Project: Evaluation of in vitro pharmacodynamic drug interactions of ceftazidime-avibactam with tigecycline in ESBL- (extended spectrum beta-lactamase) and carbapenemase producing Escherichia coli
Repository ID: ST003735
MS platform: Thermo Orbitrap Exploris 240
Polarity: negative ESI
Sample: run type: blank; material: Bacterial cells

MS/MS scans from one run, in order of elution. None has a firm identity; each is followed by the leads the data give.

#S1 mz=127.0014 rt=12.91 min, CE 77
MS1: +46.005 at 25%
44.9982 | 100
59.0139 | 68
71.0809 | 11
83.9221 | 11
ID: Reads as salt cluster ion (C3H4O4Na-).

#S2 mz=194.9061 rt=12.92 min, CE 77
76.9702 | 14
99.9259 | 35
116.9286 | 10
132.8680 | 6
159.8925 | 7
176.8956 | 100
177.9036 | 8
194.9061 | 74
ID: Likely inorganic or metal-containing ion.

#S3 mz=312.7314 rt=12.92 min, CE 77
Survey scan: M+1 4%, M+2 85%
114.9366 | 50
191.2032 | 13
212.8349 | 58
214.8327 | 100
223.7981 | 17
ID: Likely inorganic or metal-containing ion.

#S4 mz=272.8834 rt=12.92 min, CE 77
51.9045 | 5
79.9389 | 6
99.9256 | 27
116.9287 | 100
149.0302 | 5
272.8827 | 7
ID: Likely inorganic or metal-containing ion.

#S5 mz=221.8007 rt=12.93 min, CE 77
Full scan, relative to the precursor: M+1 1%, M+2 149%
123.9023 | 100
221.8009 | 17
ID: Likely inorganic or metal-containing ion. This scan alone may not settle the call.

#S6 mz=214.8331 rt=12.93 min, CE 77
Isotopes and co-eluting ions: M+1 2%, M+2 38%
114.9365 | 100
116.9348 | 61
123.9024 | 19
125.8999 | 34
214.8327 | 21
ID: Likely inorganic or metal-containing ion.

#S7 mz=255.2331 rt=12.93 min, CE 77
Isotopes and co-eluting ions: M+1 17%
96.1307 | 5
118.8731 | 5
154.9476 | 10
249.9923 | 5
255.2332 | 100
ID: Tentative composition C16H31O2-.

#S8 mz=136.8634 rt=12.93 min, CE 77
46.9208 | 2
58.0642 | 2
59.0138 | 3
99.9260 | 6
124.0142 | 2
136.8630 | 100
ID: Likely inorganic or metal-containing ion. This scan alone may not settle the call.
